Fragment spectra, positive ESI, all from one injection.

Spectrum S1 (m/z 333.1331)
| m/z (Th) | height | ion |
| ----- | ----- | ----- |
| 287.1281 | 1000 | C17H19O4+ (CH2O2 lost) |
| 315.1958 | 788 |  |
| 107.0859 | 518 | C8H11+ |
| 149.0961 | 488 | C10H13O+ |
| 297.1854 | 418 |  |
| 133.1012 | 359 |  |
| 119.0858 | 317 | C9H11+ |
| 287.1980 | 312 |  |
| 95.0861 | 310 | C7H11+ |
| 259.0960 | 310 |  |
| 105.0703 | 308 | C8H9+ |
| 145.1012 | 304 |  |
| 93.0704 | 300 | C7H9+ |
| 135.0805 | 291 | C9H11O+ |
| 157.1012 | 288 |  |
| 109.0651 | 277 | C7H9O+ |
| 171.1167 | 275 | C13H15+ |
| 109.1015 | 274 | C8H13+ |
| 121.1013 | 273 |  |
| 213.0913 | 255 | C14H13O2+ |
| 159.1170 | 253 |  |
| 269.1902 | 245 |  |
| 81.0705 | 240 | C6H9+ |
| 213.1272 | 238 | C15H17O+ |
| 161.0961 | 224 |  |
| 173.0961 | 223 | C12H13O+ |
| 143.0858 | 222 | C11H11+ |
| 315.1590 | 215 |  |
| 199.1114 | 213 | C14H15O+ |
| 185.1329 | 207 | C14H17+ |
| 185.0966 | 204 | C13H13O+ |
| 151.0751 | 201 | C9H11O2+ |
| 255.1747 | 200 |  |
| 227.1072 | 199 | C15H15O2+ |
| 95.0496 | 197 | C6H7O+ |
| 173.1325 | 197 | C13H17+ |
Result: Best ion formula, uncertain: C18H21O6+. (p = 0.75). RT = 568 s

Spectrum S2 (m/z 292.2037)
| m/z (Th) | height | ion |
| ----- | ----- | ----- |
| 232.1828 | 1000 |  |
| 196.2063 | 848 | C13H26N+ (CH5O3P lost) |
| 274.1925 | 804 |  |
| 109.1016 | 322 | C8H13+ |
| 95.0861 | 296 | C7H11+ |
| 275.1649 | 295 |  |
| 148.0893 | 267 |  |
| 81.0705 | 242 | C6H9+ |
| 123.1170 | 235 | C9H15+ |
| 238.2167 | 201 |  |
| 179.1795 | 167 | C13H23+ |
| 257.1529 | 159 |  |
| 260.1294 | 156 |  |
| 119.0858 | 142 | C9H11+ |
| 260.2379 | 128 |  |
| 215.1073 | 116 |  |
| 229.1593 | 112 |  |
| 133.1015 | 106 |  |
| 145.1014 | 106 |  |
| 233.1542 | 103 |  |
| 83.0863 | 101 | C6H11+ |
| 100.1128 | 95 | C6H14N+ |
| 105.0707 | 94 | C8H9+ |
| 97.1018 | 89 | C7H13+ |
| 121.1017 | 89 |  |
| 171.1173 | 87 |  |
| 215.1437 | 86 |  |
| 93.0706 | 85 | C7H9+ |
| 149.0961 | 84 |  |
| 173.1331 | 82 | C13H17+ |
| 107.0860 | 82 | C8H11+ |
| 137.0963 | 78 |  |
| 109.0655 | 76 |  |
| 123.0809 | 72 |  |
| 95.0499 | 69 |  |
| 186.1359 | 65 |  |
Result: Best ion formula, uncertain: C14H31NO3P+. The call may need more than this one scan. (p = 0.64). RT = 563 s

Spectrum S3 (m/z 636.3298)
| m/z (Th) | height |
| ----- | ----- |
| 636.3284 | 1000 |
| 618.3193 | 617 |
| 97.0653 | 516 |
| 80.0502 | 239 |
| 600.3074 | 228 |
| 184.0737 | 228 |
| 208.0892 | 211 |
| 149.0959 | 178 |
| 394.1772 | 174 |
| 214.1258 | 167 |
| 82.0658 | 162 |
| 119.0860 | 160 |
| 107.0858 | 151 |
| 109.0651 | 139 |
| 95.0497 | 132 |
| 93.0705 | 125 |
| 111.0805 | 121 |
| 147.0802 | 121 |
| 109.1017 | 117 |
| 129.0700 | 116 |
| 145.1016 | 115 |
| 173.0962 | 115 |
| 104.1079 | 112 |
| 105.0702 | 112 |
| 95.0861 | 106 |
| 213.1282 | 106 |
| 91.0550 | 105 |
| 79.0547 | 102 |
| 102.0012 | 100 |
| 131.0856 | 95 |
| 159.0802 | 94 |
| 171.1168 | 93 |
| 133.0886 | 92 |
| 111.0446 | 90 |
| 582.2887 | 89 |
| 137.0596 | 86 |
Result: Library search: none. Formula: undetermined. Small ions: 171.1168 C13H15+, 149.0959 C10H13O+, 131.0856 C10H11+, 129.0700 C10H9+, 119.0860 C9H11+, 111.0805 C7H11O+, 111.0446 C6H7O2+, 109.1017 C8H13+, 109.0651 C7H9O+, 107.0858 C8H11+, 105.0702 C8H9+, 97.0653 C6H9O+, 95.0861 C7H11+, 95.0497 C6H7O+, 93.0705 C7H9+, 82.0658 C5H8N+, 79.0547 C6H7+. RT = 566 s

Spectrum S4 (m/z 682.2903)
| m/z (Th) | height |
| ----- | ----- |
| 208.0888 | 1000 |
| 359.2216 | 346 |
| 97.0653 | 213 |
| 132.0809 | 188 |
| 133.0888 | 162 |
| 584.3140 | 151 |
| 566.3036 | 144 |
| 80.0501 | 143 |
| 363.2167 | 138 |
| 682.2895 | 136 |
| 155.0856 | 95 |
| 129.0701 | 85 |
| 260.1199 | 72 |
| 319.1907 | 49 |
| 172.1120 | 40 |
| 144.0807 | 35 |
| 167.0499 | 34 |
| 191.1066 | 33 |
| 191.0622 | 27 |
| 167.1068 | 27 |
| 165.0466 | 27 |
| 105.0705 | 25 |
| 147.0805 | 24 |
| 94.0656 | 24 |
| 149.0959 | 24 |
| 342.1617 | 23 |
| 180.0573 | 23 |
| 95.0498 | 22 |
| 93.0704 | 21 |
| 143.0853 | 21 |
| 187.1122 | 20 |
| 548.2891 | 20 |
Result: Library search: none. Formula: undetermined. Precursor loses H3PO4 to 584.3140. Small ions: 155.0856 C12H11+, 132.0809 C9H10N+, 129.0701 C10H9+, 97.0653 C6H9O+, 80.0501 C5H6N+. RT = 563 s

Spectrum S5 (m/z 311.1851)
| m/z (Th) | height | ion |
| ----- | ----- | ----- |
| 209.1172 | 1000 | C12H17O3+ |
| 237.1120 | 776 | C13H17O4+ (C4H10O lost) |
| 255.1226 | 135 | C13H19O5+ (C4H8 lost) |
| 153.0546 | 83 | C8H9O3+ |
| 293.1761 | 66 | C17H25O4+ (H2O lost) |
| 191.1066 | 53 | C12H15O2+ |
| 181.0495 | 44 | C9H9O4+ |
| 111.0443 | 44 | C6H7O2+ |
| 251.1641 | 34 |  |
| 181.1222 | 33 |  |
Result: Best ion formula, uncertain: C17H27O5+. (p = 0.83). RT = 557 s

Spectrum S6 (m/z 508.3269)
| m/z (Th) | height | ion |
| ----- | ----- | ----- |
| 104.1074 | 1000 | C5H14NO+ |
| 508.3280 | 718 | C28H46NO7+ (precursor) |
| 132.1020 | 234 | C6H14NO2+ |
| 86.0970 | 57 | C5H12N+ |
| 95.0860 | 55 | C7H11+ |
| 107.0860 | 54 | C8H11+ |
| 178.1075 | 53 | C7H16NO4+ |
| 133.1015 | 51 |  |
| 119.0857 | 50 | C9H11+ |
| 95.0498 | 47 | C6H7O+ |
| 93.0705 | 45 | C7H9+ |
| 109.1019 | 44 | C8H13+ |
| 105.0705 | 41 | C8H9+ |
| 109.0653 | 40 |  |
| 473.2516 | 35 |  |
| 81.0705 | 35 |  |
| 145.1013 | 34 |  |
| 121.1014 | 33 |  |
| 121.0652 | 32 |  |
| 159.1176 | 32 |  |
| 147.1172 | 32 |  |
| 149.0964 | 32 |  |
| 97.0653 | 31 |  |
| 171.1172 | 29 |  |
| 161.0963 | 29 |  |
| 135.0807 | 29 |  |
| 183.1171 | 28 |  |
| 175.1124 | 27 |  |
| 99.0443 | 26 |  |
| 173.0963 | 26 |  |
| 123.0808 | 26 |  |
| 91.0548 | 25 |  |
| 137.0602 | 24 |  |
| 157.1016 | 24 |  |
| 125.0964 | 24 |  |
| 159.0810 | 23 |  |
Result: Tentatively CCC=CCC=CCC=CCC=CCC=CCC(=O)OCC(O)COC(OCC[N+](C)(C)C)C(=O)[O-] or a related isomer (C28H45NO7, [M+H]+). (p = 0.64). RT = 568 s.
Chance of each structure for C28H45NO7 [M+H]+: CCC=CCC=CCC=CCC=CCC=CCC(=O)OCC(O)COC(OCC[N+](C)(C)C)C(=O)[O-]: 0.64 | none of these: 0.36

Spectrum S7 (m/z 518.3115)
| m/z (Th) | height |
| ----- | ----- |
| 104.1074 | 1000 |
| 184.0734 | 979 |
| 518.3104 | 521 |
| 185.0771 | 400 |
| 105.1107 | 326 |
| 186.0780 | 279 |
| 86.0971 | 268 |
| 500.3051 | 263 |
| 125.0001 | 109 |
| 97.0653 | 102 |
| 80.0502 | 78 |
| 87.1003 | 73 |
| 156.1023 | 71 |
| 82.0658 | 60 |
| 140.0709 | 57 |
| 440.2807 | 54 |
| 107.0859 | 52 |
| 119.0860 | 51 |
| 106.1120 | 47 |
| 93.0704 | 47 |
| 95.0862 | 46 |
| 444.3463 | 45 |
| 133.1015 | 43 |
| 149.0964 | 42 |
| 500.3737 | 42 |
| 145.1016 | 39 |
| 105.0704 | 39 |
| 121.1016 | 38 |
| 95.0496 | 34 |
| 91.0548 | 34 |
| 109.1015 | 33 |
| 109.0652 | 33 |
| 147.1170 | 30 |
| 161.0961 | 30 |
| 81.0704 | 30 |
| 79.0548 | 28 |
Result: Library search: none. Formula: undetermined. Small ions: 156.1023 C8H14NO2+, 140.0709 C7H10NO2+, 119.0860 C9H11+, 107.0859 C8H11+, 104.1074 C5H14NO+, 97.0653 C6H9O+, 86.0971 C5H12N+, 82.0658 C5H8N+, 80.0502 C5H6N+. Often a marker: 104.1074 (choline); isomers are possible. RT = 571 s

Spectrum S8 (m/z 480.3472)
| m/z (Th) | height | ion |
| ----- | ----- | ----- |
| 480.3475 | 1000 | C31H46NO3+ (precursor) |
| 436.3575 | 415 | C30H46NO+ (CO2 lost) |
| 229.1824 | 103 | C16H23N+• |
| 214.1588 | 81 | C15H20N+ |
| 95.0860 | 20 | C7H11+ |
| 107.0861 | 20 | C8H11+ |
| 230.1907 | 15 |  |
| 105.0701 | 15 |  |
| 145.1012 | 15 |  |
| 133.1012 | 15 |  |
| 119.0857 | 14 |  |
| 93.0698 | 13 |  |
| 81.0700 | 13 |  |
| 161.0956 | 12 |  |
| 109.0646 | 12 |  |
| 121.1009 | 12 |  |
| 135.1164 | 11 |  |
| 97.0649 | 11 |  |
| 149.0958 | 11 |  |
| 135.0804 | 11 |  |
| 157.1003 | 10 |  |
| 121.0645 | 10 |  |
| 137.0596 | 10 |  |
| 173.0950 | 9 |  |
| 111.0436 | 9 |  |
| 417.2270 | 9 |  |
| 123.1167 | 9 |  |
| 175.1111 | 9 |  |
| 91.0543 | 9 |  |
| 159.1166 | 8 |  |
| 95.0492 | 8 |  |
Result: Best ion formula, uncertain: C31H46NO3+. (p = 0.67). RT = 562 s.
Chance of each structure for C31H45NO3 [M+H]+: CC1(C)CCC2(C(=O)O)CCC3(C)C(=CCC4C5(C)Cc6cnoc6C(C)(C)C5CCC43C)C2C1: 0.27 | CC1CCC2(C(=O)O)CCC3(C)C(=CCC4C5(C)Cc6cnoc6C(C)(C)C5CCC43C)C2C1C: 0.14 | none of these: 0.59

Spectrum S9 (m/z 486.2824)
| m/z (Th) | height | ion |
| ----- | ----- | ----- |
| 486.2841 | 1000 | C26H41NNaO6+ (precursor) |
| 95.0859 | 193 | C7H11+ |
| 107.0860 | 193 | C8H11+ |
| 119.0858 | 189 | C9H11+ |
| 159.1171 | 187 |  |
| 105.0702 | 185 | C8H9+ |
| 145.1014 | 175 |  |
| 81.0705 | 171 | C6H9+ |
| 109.1016 | 162 | C8H13+ |
| 161.0963 | 160 |  |
| 121.1016 | 156 |  |
| 93.0705 | 153 | C7H9+ |
| 95.0499 | 152 | C6H7O+ |
| 133.1016 | 151 |  |
| 131.0860 | 144 | C10H11+ |
| 149.0967 | 140 | C10H13O+ |
| 109.0653 | 122 | C7H9O+ |
| 143.0860 | 119 | C11H11+ |
| 157.1015 | 115 |  |
| 135.0811 | 113 | C9H11O+ |
| 147.1175 | 113 | C11H15+ |
| 173.0973 | 103 | C12H13O+ |
| 123.0809 | 99 | C8H11O+ |
| 169.1013 | 99 | C13H13+ |
| 159.0809 | 98 | C11H11O+ |
| 113.0239 | 94 | C5H5O3+ |
| 135.1173 | 92 | C10H15+ |
| 117.0705 | 87 | C9H9+ |
| 83.0499 | 86 | C5H7O+ |
| 147.0808 | 85 | C10H11O+ |
| 79.0550 | 83 | C6H7+ |
| 97.0654 | 83 | C6H9O+ |
| 175.1120 | 81 | C12H15O+ |
| 99.0447 | 80 | C5H7O2+ |
| 85.0653 | 79 | C5H9O+ |
| 187.1127 | 79 | C13H15O+ |
Result: Ion C26H41NNaO6+, likely [M+Na]+ of C26H41NO6; structure open. Another ion of the same compound would help confirm this. (p = 0.83). RT = 565 s

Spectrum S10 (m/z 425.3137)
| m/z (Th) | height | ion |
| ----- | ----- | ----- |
| 156.0420 | 1000 | C3H11NO4P+ |
| 284.2948 | 926 | C18H38NO+ |
| 95.0860 | 336 | C7H11+ |
| 107.0858 | 293 | C8H11+ |
| 266.2843 | 254 | C18H36N+ |
| 145.1008 | 253 |  |
| 121.1014 | 247 |  |
| 81.0704 | 234 | C6H9+ |
| 368.2553 | 230 |  |
| 157.1010 | 218 |  |
| 109.1014 | 214 | C8H13+ |
| 119.0857 | 212 | C9H11+ |
| 270.2778 | 207 |  |
| 95.0496 | 205 | C6H7O+ |
| 109.0649 | 204 | C7H9O+ |
| 135.0804 | 202 | C9H11O+ |
| 93.0704 | 198 | C7H9+ |
| 133.1015 | 195 |  |
| 142.0264 | 195 | C2H9NO4P+ |
| 171.1167 | 193 | C13H15+ |
| 105.0702 | 181 | C8H9+ |
| 169.1012 | 172 | C13H13+ |
| 161.0962 | 168 |  |
| 173.0966 | 166 | C12H13O+ |
| 131.0858 | 161 | C10H11+ |
| 159.0804 | 156 | C11H11O+ |
| 121.0652 | 154 | C8H9O+ |
| 175.1119 | 152 | C12H15O+ |
| 382.2728 | 150 | C18H41NO5P+ (C2H5N lost) |
| 123.0806 | 147 | C8H11O+ |
| 79.0547 | 145 | C6H7+ |
| 143.0857 | 143 | C11H11+ |
| 97.1017 | 137 | C7H13+ |
| 183.1169 | 134 | C14H15+ |
| 137.0966 | 133 | C9H13O+ |
| 159.1167 | 130 |  |
Result: Ion C20H46N2O5P+, likely [M+H]+ of C20H45N2O5P; structure open. Likely class: Organic phosphoric acids and derivatives. This scan alone may not settle the call. (p = 0.87). RT = 556 s.
Chance of each structure for C20H45N2O5P [M+H]+: CCCCCCCCCCCCCCCC(O)C(N)COP(=O)(O)OCCN (in silico): 0.15 | none of these: 0.85

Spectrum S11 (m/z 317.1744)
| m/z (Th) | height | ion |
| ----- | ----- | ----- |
| 317.1745 | 1000 | C19H25O4+ (precursor) |
| 299.1642 | 375 | C19H23O3+ (H2O lost) |
| 271.1693 | 339 | C18H23O2+ (CH2O2 lost) |
| 299.2004 | 198 |  |
| 119.0858 | 191 | C9H11+ |
| 257.1539 | 170 | C17H21O2+ (C2H4O2 lost) |
| 133.1014 | 167 |  |
| 171.1167 | 166 | C13H15+ |
| 107.0859 | 165 | C8H11+ |
| 157.1011 | 165 |  |
| 145.1013 | 164 |  |
| 105.0703 | 154 | C8H9+ |
| 187.1122 | 152 | C13H15O+ |
| 81.0705 | 152 | C6H9+ |
| 131.0858 | 151 | C10H11+ |
| 159.1167 | 149 |  |
| 135.0806 | 142 | C9H11O+ |
| 95.0861 | 141 | C7H11+ |
| 121.1015 | 139 |  |
| 253.1583 | 132 | C18H21O+ (CH2O2 + H2O lost) |
| 183.1169 | 132 | C14H15+ |
| 169.1009 | 131 | C13H13+ |
| 109.1016 | 126 | C8H13+ |
| 93.0703 | 125 | C7H9+ |
| 215.1068 | 120 | C14H15O2+ |
| 163.0755 | 119 | C10H11O2+ |
| 211.1482 | 119 | C16H19+ |
| 143.0856 | 118 | C11H11+ |
| 197.1326 | 117 | C15H17+ |
| 239.1434 | 116 | C17H19O+ (C2H6O3 lost) |
| 185.1323 | 115 | C14H17+ |
| 281.1538 | 115 | C19H21O2+ (2 H2O lost) |
| 243.1381 | 114 | C16H19O2+ (C3H6O2 lost) |
| 173.1327 | 112 | C13H17+ |
| 109.0650 | 108 | C7H9O+ |
| 95.0496 | 98 | C6H7O+ |
Result: Ion C19H25O4+, likely [M+H]+ of C19H24O4; structure open. (p = 0.73). RT = 556 s

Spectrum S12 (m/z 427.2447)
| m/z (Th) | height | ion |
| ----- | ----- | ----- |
| 214.1261 | 1000 | C11H20NOS+ |
| 102.0012 | 400 | C3H4NOS+ |
| 109.1017 | 114 | C8H13+ |
| 119.0858 | 102 | C9H11+ |
| 93.0705 | 98 | C7H9+ |
| 107.0859 | 92 | C8H11+ |
| 159.1169 | 86 |  |
| 145.1008 | 86 |  |
| 157.1015 | 81 |  |
| 95.0859 | 81 | C7H11+ |
| 81.0706 | 80 | C6H9+ |
| 105.0704 | 77 | C8H9+ |
| 161.0962 | 76 |  |
| 95.0496 | 73 | C6H7O+ |
| 171.1175 | 71 | C13H15+ |
| 133.1013 | 70 |  |
| 109.0650 | 67 | C7H9O+ |
| 121.1015 | 65 |  |
| 123.0807 | 63 | C8H11O+ |
| 131.0855 | 61 | C10H11+ |
| 137.0959 | 60 | C9H13O+ |
| 147.1169 | 53 | C11H15+ |
| 173.0960 | 53 | C12H13O+ |
| 97.0654 | 52 | C6H9O+ |
| 185.1326 | 52 | C14H17+ |
| 147.0807 | 51 | C10H11O+ |
| 183.1170 | 51 | C14H15+ |
| 149.0962 | 49 | C10H13O+ |
| 143.0854 | 48 | C11H11+ |
| 187.1121 | 48 | C13H15O+ |
| 169.1017 | 47 | C13H13+ |
| 111.0807 | 47 | C7H11O+ |
| 173.1329 | 46 | C13H17+ |
| 79.0547 | 46 | C6H7+ |
| 211.1118 | 45 | C15H15O+ |
| 104.1072 | 45 | C5H14NO+ |
Result: Best ion formula, uncertain: C22H39N2O2S2+. Another ion of the same compound would help confirm this. (p = 0.53). RT = 567 s

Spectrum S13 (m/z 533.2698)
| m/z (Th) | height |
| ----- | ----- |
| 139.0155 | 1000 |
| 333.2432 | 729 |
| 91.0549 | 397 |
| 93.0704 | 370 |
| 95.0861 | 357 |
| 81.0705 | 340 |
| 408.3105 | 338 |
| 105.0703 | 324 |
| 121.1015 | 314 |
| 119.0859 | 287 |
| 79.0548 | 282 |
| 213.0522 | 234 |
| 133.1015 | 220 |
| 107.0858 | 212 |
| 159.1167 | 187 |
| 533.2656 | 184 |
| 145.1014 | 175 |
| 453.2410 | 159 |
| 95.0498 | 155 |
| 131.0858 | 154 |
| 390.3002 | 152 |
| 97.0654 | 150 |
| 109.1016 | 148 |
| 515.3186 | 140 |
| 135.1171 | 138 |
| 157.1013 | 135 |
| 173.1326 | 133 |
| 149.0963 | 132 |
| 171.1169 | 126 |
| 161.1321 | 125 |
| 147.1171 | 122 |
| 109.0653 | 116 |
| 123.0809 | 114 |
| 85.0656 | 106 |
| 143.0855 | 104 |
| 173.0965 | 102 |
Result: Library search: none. Formula: undetermined. Small ions: 173.1326 C13H17+, 171.1169 C13H15+, 149.0963 C10H13O+, 147.1171 C11H15+, 143.0855 C11H11+, 135.1171 C10H15+, 131.0858 C10H11+, 123.0809 C8H11O+, 119.0859 C9H11+, 109.1016 C8H13+, 109.0653 C7H9O+, 107.0858 C8H11+, 105.0703 C8H9+, 97.0654 C6H9O+, 95.0861 C7H11+, 95.0498 C6H7O+, 93.0704 C7H9+, 91.0549 C7H7+, 81.0705 C6H9+, 79.0548 C6H7+. Often a marker: 91.0549 (benzyl or tropylium); isomers are possible. RT = 572 s

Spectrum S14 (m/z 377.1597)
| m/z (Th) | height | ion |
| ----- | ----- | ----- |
| 345.1331 | 1000 | C19H21O6+ (CH4O lost) |
| 145.1013 | 580 |  |
| 119.0856 | 574 | C9H11+ |
| 121.1013 | 528 |  |
| 107.0859 | 510 | C8H11+ |
| 133.1014 | 488 |  |
| 109.1016 | 439 | C8H13+ |
| 157.1015 | 435 |  |
| 95.0860 | 428 | C7H11+ |
| 359.1880 | 414 |  |
| 81.0706 | 413 | C6H9+ |
| 109.0653 | 403 | C7H9O+ |
| 93.0704 | 402 | C7H9+ |
| 105.0702 | 383 | C8H9+ |
| 341.2116 | 382 |  |
| 149.0964 | 378 | C10H13O+ |
| 161.0965 | 370 |  |
| 159.1170 | 368 |  |
| 359.2253 | 360 |  |
| 123.0806 | 357 | C8H11O+ |
| 97.0654 | 341 | C6H9O+ |
| 135.0807 | 339 | C9H11O+ |
| 253.1580 | 338 |  |
| 137.0961 | 333 | C9H13O+ |
| 171.1163 | 331 | C13H15+ |
| 143.0853 | 314 | C11H11+ |
| 173.0961 | 288 | C12H13O+ |
| 85.0654 | 286 | C5H9O+ |
| 211.1483 | 285 | C16H19+ |
| 131.0858 | 285 | C10H11+ |
| 147.1172 | 282 | C11H15+ |
| 341.1740 | 278 |  |
| 95.0497 | 276 | C6H7O+ |
| 91.0548 | 275 | C7H7+ |
| 225.0914 | 269 | C15H13O2+ |
| 299.1646 | 267 | C19H23O3+ (CH2O4 lost) |
Result: Best ion formula, uncertain: C20H25O7+. (p = 0.85). RT = 561 s.
Chance of each structure for C20H24O7 [M+H]+: Tripdiolide, CC(C)C12OC1C1OC13C1(C)CC(O)C4=C(COC4=O)C1CC1OC13C2O: 0.19 | none of these: 0.81

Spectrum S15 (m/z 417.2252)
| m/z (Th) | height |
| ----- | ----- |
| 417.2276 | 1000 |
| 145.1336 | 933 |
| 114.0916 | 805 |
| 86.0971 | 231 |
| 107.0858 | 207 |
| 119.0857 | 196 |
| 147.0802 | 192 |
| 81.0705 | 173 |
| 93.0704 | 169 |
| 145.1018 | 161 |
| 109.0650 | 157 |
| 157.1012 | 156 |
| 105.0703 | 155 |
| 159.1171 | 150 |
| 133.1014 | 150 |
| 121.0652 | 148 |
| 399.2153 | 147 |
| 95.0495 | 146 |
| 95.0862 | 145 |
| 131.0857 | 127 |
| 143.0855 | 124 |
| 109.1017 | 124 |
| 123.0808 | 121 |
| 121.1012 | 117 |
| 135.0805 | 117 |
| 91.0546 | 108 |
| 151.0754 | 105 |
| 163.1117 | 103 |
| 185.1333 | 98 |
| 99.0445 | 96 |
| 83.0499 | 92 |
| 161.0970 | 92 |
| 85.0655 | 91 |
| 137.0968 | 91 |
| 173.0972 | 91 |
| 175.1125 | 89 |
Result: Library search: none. Ranked ion formulas (unconfirmed): C20H29N6O4+, score 0.11. Precursor loses H2O to 399.2153. Small ions: 163.1117 C11H15O+, 145.1336 C7H17N2O+, 143.0855 C11H11+, 137.0968 C9H13O+, 135.0805 C9H11O+, 131.0857 C10H11+, 123.0808 C8H11O+, 121.0652 C8H9O+, 119.0857 C9H11+, 114.0916 C6H12NO+, 109.1017 C8H13+, 109.0650 C7H9O+, 107.0858 C8H11+, 105.0703 C8H9+, 99.0445 C5H7O2+, 95.0862 C7H11+, 95.0495 C6H7O+, 93.0704 C7H9+, 91.0546 C7H7+, 86.0971 C5H12N+, 85.0655 C5H9O+, 81.0705 C6H9+. Often a marker: 86.0971 (leucine or isoleucine immonium); isomers are possible. RT = 557 s

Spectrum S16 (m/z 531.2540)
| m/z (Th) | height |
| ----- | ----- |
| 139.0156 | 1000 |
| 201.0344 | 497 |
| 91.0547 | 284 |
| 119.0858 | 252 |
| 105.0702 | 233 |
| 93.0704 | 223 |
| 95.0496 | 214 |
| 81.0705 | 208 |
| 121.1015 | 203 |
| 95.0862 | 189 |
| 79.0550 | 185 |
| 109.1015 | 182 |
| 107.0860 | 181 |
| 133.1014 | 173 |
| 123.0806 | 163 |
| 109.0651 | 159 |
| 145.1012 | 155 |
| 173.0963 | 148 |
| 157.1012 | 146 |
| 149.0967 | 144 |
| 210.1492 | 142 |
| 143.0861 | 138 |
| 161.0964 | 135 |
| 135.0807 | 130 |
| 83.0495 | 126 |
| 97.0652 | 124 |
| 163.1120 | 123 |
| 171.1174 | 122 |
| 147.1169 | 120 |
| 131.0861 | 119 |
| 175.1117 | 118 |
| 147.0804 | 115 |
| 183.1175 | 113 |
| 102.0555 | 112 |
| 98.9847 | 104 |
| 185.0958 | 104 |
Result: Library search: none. Formula: undetermined. Small ions: 171.1174 C13H15+, 163.1120 C11H15O+, 149.0967 C10H13O+, 147.1169 C11H15+, 147.0804 C10H11O+, 143.0861 C11H11+, 135.0807 C9H11O+, 131.0861 C10H11+, 123.0806 C8H11O+, 119.0858 C9H11+, 109.1015 C8H13+, 109.0651 C7H9O+, 107.0860 C8H11+, 105.0702 C8H9+, 102.0555 C4H8NO2+, 97.0652 C6H9O+, 95.0862 C7H11+, 95.0496 C6H7O+, 93.0704 C7H9+, 91.0547 C7H7+, 83.0495 C5H7O+, 81.0705 C6H9+. Often a marker: 91.0547 (benzyl or tropylium); isomers are possible. RT = 557 s

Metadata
Source given for the study: environmental samples
Instrument: Q Exactive
Study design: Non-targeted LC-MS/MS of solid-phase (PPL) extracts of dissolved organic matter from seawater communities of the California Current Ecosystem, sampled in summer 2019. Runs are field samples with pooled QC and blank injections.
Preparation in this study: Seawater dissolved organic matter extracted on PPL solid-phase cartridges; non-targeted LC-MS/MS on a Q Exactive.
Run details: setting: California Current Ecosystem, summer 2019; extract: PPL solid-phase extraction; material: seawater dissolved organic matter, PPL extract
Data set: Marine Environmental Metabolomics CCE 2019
